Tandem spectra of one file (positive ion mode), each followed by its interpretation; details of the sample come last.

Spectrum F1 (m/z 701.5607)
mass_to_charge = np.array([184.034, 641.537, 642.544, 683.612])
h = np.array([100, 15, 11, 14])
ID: The ion is C39H78N2O6P+. A better scan would help confirm this. Some main peaks are unassigned, so the spectrum may be mixed. Elutes at 16.8 min.

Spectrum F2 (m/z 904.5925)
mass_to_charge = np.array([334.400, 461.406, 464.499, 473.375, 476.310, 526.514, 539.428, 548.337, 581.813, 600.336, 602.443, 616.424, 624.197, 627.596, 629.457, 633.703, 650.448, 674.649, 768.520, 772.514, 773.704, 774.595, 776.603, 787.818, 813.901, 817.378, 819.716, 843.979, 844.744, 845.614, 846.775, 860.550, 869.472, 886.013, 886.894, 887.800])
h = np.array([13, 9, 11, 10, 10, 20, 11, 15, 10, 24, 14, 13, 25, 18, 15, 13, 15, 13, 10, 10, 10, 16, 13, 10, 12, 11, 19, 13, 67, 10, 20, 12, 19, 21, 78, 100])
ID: Tentative composition C47H87NO13P+. Some main peaks are unassigned, so the spectrum may be mixed. Elutes at 16.9 min.

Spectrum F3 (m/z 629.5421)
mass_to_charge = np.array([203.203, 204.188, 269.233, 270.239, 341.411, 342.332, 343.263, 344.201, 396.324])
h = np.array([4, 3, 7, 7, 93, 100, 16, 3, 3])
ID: Tentative composition C41H71O4+. The selected precursor is its M+2 isotope peak. Elutes at 17.0 min.

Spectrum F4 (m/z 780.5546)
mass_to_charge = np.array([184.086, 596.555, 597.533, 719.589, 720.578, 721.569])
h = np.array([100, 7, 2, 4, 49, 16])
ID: Tentative composition C44H79NO8P+. (p = 0.87). Elutes at 17.0 min.

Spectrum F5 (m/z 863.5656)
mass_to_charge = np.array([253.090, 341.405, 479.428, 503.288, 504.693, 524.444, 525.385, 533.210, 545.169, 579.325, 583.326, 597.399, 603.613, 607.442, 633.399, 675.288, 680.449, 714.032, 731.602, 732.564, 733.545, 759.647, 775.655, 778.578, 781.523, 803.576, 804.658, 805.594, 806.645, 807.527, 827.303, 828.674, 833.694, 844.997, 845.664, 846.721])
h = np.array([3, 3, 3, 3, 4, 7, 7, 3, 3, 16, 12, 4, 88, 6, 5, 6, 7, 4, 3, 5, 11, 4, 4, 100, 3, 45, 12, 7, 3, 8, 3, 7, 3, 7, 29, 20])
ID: Tentative composition C45H84O13P+. A better scan would help confirm this. Elutes at 17.3 min.

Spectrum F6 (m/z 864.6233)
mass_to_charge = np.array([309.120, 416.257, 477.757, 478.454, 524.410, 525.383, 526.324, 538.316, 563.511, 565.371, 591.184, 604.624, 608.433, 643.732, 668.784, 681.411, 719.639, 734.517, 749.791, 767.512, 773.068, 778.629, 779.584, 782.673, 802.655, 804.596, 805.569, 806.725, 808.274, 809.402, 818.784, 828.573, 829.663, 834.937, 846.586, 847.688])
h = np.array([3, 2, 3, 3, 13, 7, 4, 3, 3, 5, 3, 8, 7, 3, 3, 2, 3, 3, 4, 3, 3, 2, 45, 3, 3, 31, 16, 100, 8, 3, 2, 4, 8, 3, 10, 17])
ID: Tentative composition C46H90NO11S+. A better scan would help confirm this. Elutes at 17.4 min.

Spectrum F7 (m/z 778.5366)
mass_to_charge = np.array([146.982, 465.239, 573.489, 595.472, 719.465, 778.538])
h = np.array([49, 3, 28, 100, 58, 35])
assignment = ["C2H5NaO4P+", "", "C37H65O4+", "", "C39H69NaO8P+ (loss of C3H9N)", "C42H78NNaO8P+ (precursor)"]
ID: Tentative composition C42H78NNaO8P+. Class: Glycerophospholipids. (p = 0.51). Elutes at 17.4 min.

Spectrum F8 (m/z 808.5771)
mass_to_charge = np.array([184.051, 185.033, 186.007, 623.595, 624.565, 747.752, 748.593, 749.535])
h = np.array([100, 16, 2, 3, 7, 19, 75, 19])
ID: A weak lead: PC 38:6, C46H80NO8P, [M+H]+. The selected precursor is its M+2 isotope peak. (p = 0.70). Elutes at 17.6 min.

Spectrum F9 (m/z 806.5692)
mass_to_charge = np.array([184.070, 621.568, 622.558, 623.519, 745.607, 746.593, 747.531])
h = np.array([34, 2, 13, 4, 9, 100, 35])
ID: Tentative composition C46H81NO8P+. Elutes at 17.7 min.

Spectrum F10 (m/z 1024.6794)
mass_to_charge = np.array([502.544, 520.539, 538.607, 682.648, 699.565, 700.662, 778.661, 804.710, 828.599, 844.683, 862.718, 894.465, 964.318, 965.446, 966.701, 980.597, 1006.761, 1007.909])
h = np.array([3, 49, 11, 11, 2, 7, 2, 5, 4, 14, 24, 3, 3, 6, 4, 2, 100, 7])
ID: Tentative composition C52H98NO18+. A better scan would help confirm this. Some main peaks are unassigned, so the spectrum may be mixed. Elutes at 17.8 min.

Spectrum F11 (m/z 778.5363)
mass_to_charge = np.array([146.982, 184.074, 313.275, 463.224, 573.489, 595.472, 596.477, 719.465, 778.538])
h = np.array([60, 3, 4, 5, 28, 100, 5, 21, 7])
assignment = ["C2H5NaO4P+", "", "", "C23H37NaO6P+", "C37H65O4+", "", "", "C39H69NaO8P+ (loss of C3H9N)", "C42H78NNaO8P+ (precursor)"]
ID: Tentative composition C42H78NNaO8P+. Class: Glycerophospholipids. (p = 0.51). Elutes at 17.9 min.

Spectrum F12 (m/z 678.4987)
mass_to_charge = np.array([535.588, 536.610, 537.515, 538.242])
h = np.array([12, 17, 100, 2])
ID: Likely inorganic or metal-containing ion. A better scan would help confirm this. (p = 0.77). Elutes at 18.1 min.

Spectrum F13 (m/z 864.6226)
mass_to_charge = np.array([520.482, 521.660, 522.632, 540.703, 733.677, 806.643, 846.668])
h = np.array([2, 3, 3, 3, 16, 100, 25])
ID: Tentative composition C46H88NO13+. The selected precursor is its M+2 isotope peak. Elutes at 18.3 min.

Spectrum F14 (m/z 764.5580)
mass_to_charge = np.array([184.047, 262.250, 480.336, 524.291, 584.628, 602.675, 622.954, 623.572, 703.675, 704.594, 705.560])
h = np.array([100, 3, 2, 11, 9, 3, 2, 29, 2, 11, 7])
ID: Tentative composition C44H79NO7P+. A better scan would help confirm this. Elutes at 18.4 min.

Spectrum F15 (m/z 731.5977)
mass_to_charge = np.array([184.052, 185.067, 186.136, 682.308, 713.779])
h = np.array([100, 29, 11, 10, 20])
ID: A weak lead: SM 36:2;O2, C41H81N2O6P, [M+H]+. The selected precursor is its M+2 isotope peak. (p = 0.66). Elutes at 18.6 min.

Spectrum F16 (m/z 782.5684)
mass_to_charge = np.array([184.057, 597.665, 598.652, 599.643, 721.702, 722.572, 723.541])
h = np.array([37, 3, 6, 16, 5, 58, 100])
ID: Tentative composition C44H81NO8P+. A better scan would help confirm this. Some main peaks are unassigned, so the spectrum may be mixed. Elutes at 18.9 min.

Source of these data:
Organism or sample type: Homo sapiens
Instrument: LTQ Velos ETD
Method: LC-MS/MS lipidomics positive mode
Material: blood plasma
Clinical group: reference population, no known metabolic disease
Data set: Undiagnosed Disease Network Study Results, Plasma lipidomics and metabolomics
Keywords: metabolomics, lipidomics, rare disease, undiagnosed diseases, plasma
